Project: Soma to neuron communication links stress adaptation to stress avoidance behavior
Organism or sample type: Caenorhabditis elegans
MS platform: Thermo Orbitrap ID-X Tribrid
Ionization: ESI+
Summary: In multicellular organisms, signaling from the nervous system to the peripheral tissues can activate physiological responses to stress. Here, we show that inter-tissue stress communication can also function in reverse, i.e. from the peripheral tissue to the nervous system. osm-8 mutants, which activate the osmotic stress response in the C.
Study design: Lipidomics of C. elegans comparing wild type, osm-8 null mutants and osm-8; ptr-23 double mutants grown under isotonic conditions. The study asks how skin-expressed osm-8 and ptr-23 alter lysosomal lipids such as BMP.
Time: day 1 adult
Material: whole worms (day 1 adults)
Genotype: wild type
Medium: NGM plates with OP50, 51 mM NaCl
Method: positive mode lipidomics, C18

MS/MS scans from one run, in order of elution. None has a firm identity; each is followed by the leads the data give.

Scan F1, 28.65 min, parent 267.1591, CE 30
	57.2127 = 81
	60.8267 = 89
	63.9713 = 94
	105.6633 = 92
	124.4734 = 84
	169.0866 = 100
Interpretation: The ion is C15H23O4+. This scan alone may not settle the call. Much of the strong signal is not assigned to this ion. The spectrum may be mixed.

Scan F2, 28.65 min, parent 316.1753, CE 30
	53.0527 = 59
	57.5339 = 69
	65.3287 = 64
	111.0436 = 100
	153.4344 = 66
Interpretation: The ion is C15H26NO6+. This scan alone may not settle the call. Much of the strong signal is not assigned to this ion. The spectrum may be mixed.

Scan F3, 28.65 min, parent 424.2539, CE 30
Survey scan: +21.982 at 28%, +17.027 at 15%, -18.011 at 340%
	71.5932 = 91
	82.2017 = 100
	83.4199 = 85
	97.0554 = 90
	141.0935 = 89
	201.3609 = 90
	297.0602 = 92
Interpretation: Tentative composition C19H38NO9+. This ion alone may not settle the call. Much of the strong signal is not assigned to this ion.

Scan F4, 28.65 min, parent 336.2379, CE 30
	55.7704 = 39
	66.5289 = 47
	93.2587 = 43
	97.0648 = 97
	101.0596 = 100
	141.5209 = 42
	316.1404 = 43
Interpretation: Tentative composition C16H34NO6+. Much of the strong signal is not assigned to this ion. The spectrum may be mixed.

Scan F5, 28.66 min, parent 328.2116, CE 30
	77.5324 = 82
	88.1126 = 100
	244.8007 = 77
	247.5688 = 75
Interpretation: Tentative composition C17H30NO5+. This scan alone may not settle the call. Much of the strong signal is not assigned to this ion. The spectrum may be mixed.

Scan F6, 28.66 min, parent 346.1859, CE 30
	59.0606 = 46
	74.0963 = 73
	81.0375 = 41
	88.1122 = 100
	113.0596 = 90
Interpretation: Tentative composition C16H28NO7+. This scan alone may not settle the call. The spectrum may be mixed.
Peak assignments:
- 74.0963 = C4H12N+
- 88.1122 = C5H14N+
- 113.0596 = C6H9O2+

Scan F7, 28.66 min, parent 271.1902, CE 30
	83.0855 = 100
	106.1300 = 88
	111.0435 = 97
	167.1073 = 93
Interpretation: Tentative composition C15H27O4+. The spectrum may be mixed.
Peak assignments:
- 83.0855 = C6H11+
- 111.0435 = C6H7O2+
- 167.1073 = C10H15O2+

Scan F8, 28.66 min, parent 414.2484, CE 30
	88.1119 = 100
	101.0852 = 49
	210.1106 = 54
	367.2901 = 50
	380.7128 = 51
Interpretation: Tentative composition C21H36NO7+. This ion alone may not settle the call. The spectrum may be mixed.

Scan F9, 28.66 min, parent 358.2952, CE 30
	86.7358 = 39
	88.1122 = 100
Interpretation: Tentative composition C20H40NO4+. This scan alone may not settle the call. The spectrum may be mixed.
Peak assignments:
- 88.1122 = C5H14N+

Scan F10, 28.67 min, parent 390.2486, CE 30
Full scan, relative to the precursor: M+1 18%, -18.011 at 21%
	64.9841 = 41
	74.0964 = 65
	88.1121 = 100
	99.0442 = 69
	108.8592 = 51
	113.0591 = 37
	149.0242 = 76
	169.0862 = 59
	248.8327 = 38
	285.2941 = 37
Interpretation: Tentative composition C19H36NO7+. This scan alone may not settle the call.
Peak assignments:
- 74.0964 = C4H12N+
- 88.1121 = C5H14N+
- 99.0442 = C5H7O2+
- 113.0591 = C6H9O2+
- 169.0862 = C9H13O3+

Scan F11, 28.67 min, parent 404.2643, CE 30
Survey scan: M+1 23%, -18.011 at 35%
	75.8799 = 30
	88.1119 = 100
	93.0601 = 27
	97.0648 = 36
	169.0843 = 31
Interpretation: Tentative composition C20H38NO7+. This scan alone may not settle the call.
Peak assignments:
- 88.1119 = C5H14N+
- 97.0648 = C6H9O+

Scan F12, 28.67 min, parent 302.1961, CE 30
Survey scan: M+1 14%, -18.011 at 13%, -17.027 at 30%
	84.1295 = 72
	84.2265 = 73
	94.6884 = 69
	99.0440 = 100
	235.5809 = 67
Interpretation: The ion is C15H28NO5+. This scan alone may not settle the call. Much of the strong signal is not assigned to this ion.

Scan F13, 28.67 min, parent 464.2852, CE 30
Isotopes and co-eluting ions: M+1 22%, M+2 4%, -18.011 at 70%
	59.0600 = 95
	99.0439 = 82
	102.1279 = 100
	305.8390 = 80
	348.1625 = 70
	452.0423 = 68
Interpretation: Tentative composition C22H42NO9+. This scan alone may not settle the call.

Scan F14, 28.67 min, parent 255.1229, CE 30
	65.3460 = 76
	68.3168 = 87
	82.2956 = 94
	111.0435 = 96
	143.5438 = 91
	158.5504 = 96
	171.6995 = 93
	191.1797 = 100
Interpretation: Tentative composition C13H19O5+. This scan alone may not settle the call. Much of the strong signal is not assigned to this ion. The spectrum may be mixed.

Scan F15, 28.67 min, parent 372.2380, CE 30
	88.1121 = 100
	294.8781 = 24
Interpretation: Tentative composition C19H34NO6+. This ion alone may not settle the call. The spectrum may be mixed.
Peak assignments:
- 88.1121 = C5H14N+

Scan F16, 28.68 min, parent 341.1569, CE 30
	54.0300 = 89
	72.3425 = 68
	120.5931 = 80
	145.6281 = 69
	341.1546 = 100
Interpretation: Tentative composition C15H26NaO7+. This ion alone may not settle the call. Much of the strong signal is not assigned to this ion. The spectrum may be mixed.

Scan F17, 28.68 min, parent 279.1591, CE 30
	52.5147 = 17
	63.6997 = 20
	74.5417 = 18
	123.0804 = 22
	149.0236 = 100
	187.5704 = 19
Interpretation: Tentative composition C16H23O4+. This scan alone may not settle the call. The spectrum may be mixed.
Candidates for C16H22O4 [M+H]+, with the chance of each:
- Diisobutyl phthalate, CC(C)COC(=O)c1ccccc1C(=O)OCC(C)C, p=0.15
- Octyl hydrogen phthalate, CCCCCCCCOC(=O)c1ccccc1C(=O)O, p=0.03
- Dibutyl phthalate, CCCCOC(=O)c1ccccc1C(=O)OCCCC, p=0.03
- something else, p=0.79
Peak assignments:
- 123.0804 = C8H11O+
- 149.0236 = C8H5O3+

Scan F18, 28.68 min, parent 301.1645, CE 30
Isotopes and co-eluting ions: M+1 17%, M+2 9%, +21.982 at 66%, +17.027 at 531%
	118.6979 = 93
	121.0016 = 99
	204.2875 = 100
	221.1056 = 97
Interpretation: Tentative composition C15H25O6+. This ion alone may not settle the call. Much of the strong signal is not assigned to this ion.

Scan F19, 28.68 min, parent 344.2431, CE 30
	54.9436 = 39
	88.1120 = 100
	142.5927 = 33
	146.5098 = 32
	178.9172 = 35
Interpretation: Tentative composition C18H34NO5+. Much of the strong signal is not assigned to this ion. The spectrum may be mixed.

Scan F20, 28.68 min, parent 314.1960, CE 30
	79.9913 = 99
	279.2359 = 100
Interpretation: Tentative composition C16H28NO5+. This ion alone may not settle the call. Much of the strong signal is not assigned to this ion. The spectrum may be mixed.

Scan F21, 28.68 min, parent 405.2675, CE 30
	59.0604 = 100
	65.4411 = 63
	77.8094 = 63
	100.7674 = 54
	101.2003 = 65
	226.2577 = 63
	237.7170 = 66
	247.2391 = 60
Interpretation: Tentative composition C20H38NO7+. The selected precursor is its M+1 isotope peak. The spectrum may be mixed.

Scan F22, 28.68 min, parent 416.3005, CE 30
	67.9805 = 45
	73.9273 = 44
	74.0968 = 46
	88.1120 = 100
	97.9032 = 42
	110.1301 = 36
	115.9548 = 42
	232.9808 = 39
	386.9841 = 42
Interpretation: Tentative composition C22H42NO6+. This scan alone may not settle the call. Much of the strong signal is not assigned to this ion. The spectrum may be mixed.

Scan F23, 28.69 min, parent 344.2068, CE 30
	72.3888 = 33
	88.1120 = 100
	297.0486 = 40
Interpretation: Tentative composition C17H30NO6+. This scan alone may not settle the call. The spectrum may be mixed.
Peak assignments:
- 88.1120 = C5H14N+

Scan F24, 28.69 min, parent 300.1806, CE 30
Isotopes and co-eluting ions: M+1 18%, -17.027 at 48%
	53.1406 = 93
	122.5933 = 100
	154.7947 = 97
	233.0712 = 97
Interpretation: The ion is C15H26NO5+. This scan alone may not settle the call. Much of the strong signal is not assigned to this ion.

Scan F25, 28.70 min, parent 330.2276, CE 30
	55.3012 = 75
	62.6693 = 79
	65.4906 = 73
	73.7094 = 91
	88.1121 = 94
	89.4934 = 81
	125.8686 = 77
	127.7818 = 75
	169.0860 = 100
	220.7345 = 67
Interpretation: Tentative composition C17H32NO5+. Much of the strong signal is not assigned to this ion. The spectrum may be mixed.

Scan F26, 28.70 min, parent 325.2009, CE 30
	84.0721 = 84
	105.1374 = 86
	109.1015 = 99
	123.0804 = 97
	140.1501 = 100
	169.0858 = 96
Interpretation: Tentative composition C18H29O5+. This scan alone may not settle the call. The spectrum may be mixed.
Candidates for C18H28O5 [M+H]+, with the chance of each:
- COC1C=CCCCCC(=O)OCC(C)=CC(C)C1OC(C)=O, p=0.11
- CC(C)CC1C(=O)OC2OC3(C)CCC4C(C)CCC1C24OO3, p=0.03
- something else, p=0.86
Peak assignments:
- 109.1015 = C8H13+
- 123.0804 = C8H11O+
- 169.0858 = C9H13O3+

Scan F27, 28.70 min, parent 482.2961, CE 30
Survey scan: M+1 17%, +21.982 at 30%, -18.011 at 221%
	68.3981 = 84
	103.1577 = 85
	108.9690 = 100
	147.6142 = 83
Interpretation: Tentative composition C22H44NO10+. This ion alone may not settle the call. Much of the strong signal is not assigned to this ion.

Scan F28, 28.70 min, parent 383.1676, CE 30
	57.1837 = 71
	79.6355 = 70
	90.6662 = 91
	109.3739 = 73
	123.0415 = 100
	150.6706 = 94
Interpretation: Tentative composition C17H28NaO8+. This ion alone may not settle the call. The spectrum may be mixed.

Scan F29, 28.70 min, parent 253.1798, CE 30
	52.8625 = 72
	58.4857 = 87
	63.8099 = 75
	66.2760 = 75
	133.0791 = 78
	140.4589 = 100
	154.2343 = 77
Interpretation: The ion is C15H25O3+. This scan alone may not settle the call. Much of the strong signal is not assigned to this ion. The spectrum may be mixed.

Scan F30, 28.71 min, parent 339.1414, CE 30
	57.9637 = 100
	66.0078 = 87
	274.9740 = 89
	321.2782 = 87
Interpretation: The ion is C15H24NaO7+. This ion alone may not settle the call. Much of the strong signal is not assigned to this ion. The spectrum may be mixed.
